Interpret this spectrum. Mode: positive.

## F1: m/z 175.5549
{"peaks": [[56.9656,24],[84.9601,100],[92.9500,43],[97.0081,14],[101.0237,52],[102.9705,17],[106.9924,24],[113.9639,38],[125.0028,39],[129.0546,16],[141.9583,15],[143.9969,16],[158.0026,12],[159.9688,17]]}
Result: No confident formula. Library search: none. Retention time: 3.8 min.

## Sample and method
MS platform: Q Exactive Plus
Study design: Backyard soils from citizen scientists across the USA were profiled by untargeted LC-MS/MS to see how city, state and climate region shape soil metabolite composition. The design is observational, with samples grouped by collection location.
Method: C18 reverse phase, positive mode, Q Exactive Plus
State: MO
Setting: city: Blue Springs
Extract: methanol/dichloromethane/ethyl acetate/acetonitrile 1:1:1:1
Material: backyard soil
Dataset: Universtiy of Oklahoma USA soils 2019
Keywords: soil, citizen science
MassIVE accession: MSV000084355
